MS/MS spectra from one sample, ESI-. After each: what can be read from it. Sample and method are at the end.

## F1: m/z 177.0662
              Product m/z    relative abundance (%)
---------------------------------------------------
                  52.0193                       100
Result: Ion formula probably C9H9N2O2-. Retention time: 0.5 min. Collision energy 30.
Peaks: 52.0193: C3H2N-

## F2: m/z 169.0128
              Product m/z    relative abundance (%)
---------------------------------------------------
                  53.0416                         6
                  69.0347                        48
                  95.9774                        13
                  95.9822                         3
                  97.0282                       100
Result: C7H5O5-; most likely C7H6O5 as [M-H]-. No structure assigned. A better scan would help confirm this. Retention time: 0.5 min. Collision energy 30.
Peaks: 53.0416: C4H5- | 69.0347: C4H5O- loss of C3O4 | 97.0282: C5H5O2- loss of C2O3

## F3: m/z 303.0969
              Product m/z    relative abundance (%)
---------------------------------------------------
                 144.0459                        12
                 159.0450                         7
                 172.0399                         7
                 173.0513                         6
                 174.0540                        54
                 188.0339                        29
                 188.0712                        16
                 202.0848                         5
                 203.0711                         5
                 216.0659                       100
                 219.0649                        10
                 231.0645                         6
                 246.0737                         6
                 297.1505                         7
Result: C15H15N2O5-; most likely C15H16N2O5 as [M-H]-. No structure assigned. Retention time: 0.5 min. Collision energy 30.
Peaks: 144.0459: C9H6NO- | 159.0450: C10H7O2- | 172.0399: C10H6NO2- | 188.0339: C10H6NO3- | 188.0712: C11H10NO2- | 203.0711: C12H11O3- | 216.0659: C12H10NO3- loss of C3H5NO2 | 219.0649: C12H11O4- loss of C3H4N2O | 231.0645: C13H11O4- loss of C2H4N2O

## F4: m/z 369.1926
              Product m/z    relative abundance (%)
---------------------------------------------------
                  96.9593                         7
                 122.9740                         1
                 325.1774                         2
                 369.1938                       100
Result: Tentatively C12-ae1s (tentative), CCCCCCCCCCCCOCCOS(=O)(=O)O or a related isomer (C14H30O5S, [M+CH3COO]-). Another ion of the same compound would help confirm this. Retention time: 0.5 min. Collision energy 30.
Peaks: 96.9593: HO4S- | 122.9740: C2H3O4S- | 369.1938: C16H33O7S- (precursor)

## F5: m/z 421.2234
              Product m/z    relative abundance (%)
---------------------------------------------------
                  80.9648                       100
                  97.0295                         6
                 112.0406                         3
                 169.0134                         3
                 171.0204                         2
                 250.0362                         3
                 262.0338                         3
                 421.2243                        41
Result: C20H37O7S-; most likely C20H38O7S as [M-H]-. No structure assigned. Likely class: Fatty Acyls. A better scan would help confirm this. Retention time: 0.5 min. Collision energy 30.
Structure candidates for C20H38O7S [M-H]-, most likely first: 0.30 Docusate, CCCCC(CC)COC(=O)CC(C(=O)OCC(CC)CCCC)S(=O)(=O)O | 0.08 CC(COC(=O)CC(C(=O)OCC(C)CC(C)(C)C)S(=O)(=O)O)CC(C)(C)C | 0.07 1,4-dioctoxy-1,4-dioxobutane-2-sulfonic acid, CCCCCCCCOC(=O)CC(C(=O)OCCCCCCCC)S(=O)(=O)O | 0.04 1,4-di(octan-4-yloxy)-1,4-dioxobutane-2-sulfonic acid, CCCCC(CCC)OC(=O)CC(C(=O)OC(CCC)CCCC)S(=O)(=O)O | 0.03 1,4-di(octan-2-yloxy)-1,4-dioxobutane-2-sulfonic acid, CCCCCCC(C)OC(=O)CC(C(=O)OC(C)CCCCCC)S(=O)(=O)O | 0.48 other
Peaks: 80.9648: HO3S- | 97.0295: C5H5O2- | 421.2243: C20H37O7S- (precursor)

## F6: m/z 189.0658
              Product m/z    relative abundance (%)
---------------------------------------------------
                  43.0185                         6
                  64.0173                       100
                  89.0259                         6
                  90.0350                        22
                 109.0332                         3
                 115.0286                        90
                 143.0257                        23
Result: Ion formula probably C10H9N2O2-. Retention time: 0.5 min. Collision energy 30.
Peaks: 43.0185: C2H3O- | 90.0350: C6H4N- loss of C4H5NO2

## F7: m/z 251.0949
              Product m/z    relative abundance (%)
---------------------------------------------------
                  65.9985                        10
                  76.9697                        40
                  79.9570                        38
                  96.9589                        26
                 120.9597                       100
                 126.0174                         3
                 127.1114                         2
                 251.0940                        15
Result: C10H19O5S-; most likely C10H20O5S as [M-H]-. No structure assigned. Likely class: Organic sulfonic acids and derivatives. A better scan would help confirm this. Retention time: 0.5 min. Collision energy 30.
Structure candidates for C10H20O5S [M-H]-, most likely first: 0.42 2-octoxy-2-oxoethanesulfonic acid, CCCCCCCCOC(=O)CS(=O)(=O)O | 0.05 2-(6-methylheptoxy)-2-oxoethanesulfonic acid, CC(C)CCCCCOC(=O)CS(=O)(=O)O | 0.05 CCCCC(CC)COC(=O)CS(=O)(=O)O (in silico) | 0.48 other
Peaks: 76.9697: CHO2S- | 96.9589: HO4S- | 120.9597: C2HO4S- | 251.0940: C10H19O5S- (precursor)

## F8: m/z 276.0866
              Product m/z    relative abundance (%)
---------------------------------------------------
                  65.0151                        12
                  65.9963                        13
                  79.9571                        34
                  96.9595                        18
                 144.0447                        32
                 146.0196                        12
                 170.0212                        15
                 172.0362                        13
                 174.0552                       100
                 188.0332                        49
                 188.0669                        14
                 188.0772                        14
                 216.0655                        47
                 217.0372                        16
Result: Ion formula probably C14H14NO5-. Retention time: 0.5 min. Collision energy 30.
Peaks: 144.0447: C9H6NO- | 174.0552: C10H8NO2- | 188.0332: C10H6NO3- loss of C4H8O2 | 216.0655: C12H10NO3- loss of C2H4O2

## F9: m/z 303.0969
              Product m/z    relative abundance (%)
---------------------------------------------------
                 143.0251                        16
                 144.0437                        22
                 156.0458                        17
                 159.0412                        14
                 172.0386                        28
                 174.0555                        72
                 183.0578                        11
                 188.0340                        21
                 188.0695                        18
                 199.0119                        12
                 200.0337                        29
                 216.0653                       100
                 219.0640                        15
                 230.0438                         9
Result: C15H15N2O5-; most likely C15H16N2O5 as [M-H]-. No structure assigned. Retention time: 0.5 min. Collision energy 30.
Peaks: 156.0458: C10H6NO- | 159.0412: C5H7N2O4- | 174.0555: C10H8NO2- | 183.0578: C11H7N2O- | 188.0340: C10H6NO3- | 200.0337: C11H6NO3- | 216.0653: C12H10NO3- loss of C3H5NO2 | 219.0640: C12H11O4- loss of C3H4N2O | 230.0438: C12H8NO4- loss of C3H7NO

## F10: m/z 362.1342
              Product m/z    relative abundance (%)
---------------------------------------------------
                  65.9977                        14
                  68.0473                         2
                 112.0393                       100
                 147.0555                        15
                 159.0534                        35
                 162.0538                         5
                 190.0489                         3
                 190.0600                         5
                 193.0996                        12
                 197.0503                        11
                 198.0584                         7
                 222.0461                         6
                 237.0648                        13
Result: Ion formula probably C17H20N3O6-. Another ion of the same compound would help confirm this. Retention time: 0.5 min. Collision energy 30.
Peaks: 65.9977: C3NO- | 112.0393: C5H6NO2- | 147.0555: C8H7N2O- | 193.0996: C10H13N2O2- | 198.0584: C12H8NO2-

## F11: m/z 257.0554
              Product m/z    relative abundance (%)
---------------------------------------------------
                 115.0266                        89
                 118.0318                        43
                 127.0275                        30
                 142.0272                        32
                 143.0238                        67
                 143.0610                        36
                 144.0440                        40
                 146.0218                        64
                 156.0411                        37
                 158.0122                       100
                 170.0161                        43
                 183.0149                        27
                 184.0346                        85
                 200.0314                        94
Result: Ion formula probably C13H9N2O4-. A better scan would help confirm this. Retention time: 0.5 min. Collision energy 30.

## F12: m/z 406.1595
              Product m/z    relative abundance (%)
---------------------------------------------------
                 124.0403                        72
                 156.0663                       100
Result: Ion formula probably C19H24N3O7-. Retention time: 0.5 min. Collision energy 30.
Peaks: 124.0403: C6H6NO2- | 156.0663: C7H10NO3-

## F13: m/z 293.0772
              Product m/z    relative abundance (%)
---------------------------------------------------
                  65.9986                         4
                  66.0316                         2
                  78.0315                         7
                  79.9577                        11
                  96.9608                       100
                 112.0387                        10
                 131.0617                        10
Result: The ion is C13H13N2O6-. A better scan would help confirm this. Much of the strong signal is not assigned to this ion. Retention time: 0.5 min. Collision energy 30.

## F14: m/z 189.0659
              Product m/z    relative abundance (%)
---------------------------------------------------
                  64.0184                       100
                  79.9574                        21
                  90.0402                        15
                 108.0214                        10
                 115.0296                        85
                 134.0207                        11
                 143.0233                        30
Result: Ion formula probably C10H9N2O2-. Retention time: 0.6 min. Collision energy 30.
Peaks: 64.0184: C4H2N-

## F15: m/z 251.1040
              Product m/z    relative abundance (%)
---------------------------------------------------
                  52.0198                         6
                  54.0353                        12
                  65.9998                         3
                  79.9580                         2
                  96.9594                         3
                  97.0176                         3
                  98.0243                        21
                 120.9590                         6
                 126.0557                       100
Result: Ion formula probably C12H15N2O4-. Retention time: 0.6 min. Collision energy 30.
Peaks: 52.0198: C3H2N- | 54.0353: C3H4N- | 98.0243: C4H4NO2- | 126.0557: C6H8NO2-

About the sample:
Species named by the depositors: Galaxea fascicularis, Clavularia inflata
MS platform: ABI Sciex 6600 TripleTOF
Preparation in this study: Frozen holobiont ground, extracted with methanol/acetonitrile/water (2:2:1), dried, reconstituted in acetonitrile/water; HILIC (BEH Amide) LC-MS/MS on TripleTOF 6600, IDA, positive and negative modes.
Sample metadata: treatment: heat stress (33 °C); method: HILIC, negative mode; material: whole coral holobiont; time: 72 h; chromatography: HILIC; ACQUITY UPLC BEH Amide (100 x 2.1mm,1.7um)
Study: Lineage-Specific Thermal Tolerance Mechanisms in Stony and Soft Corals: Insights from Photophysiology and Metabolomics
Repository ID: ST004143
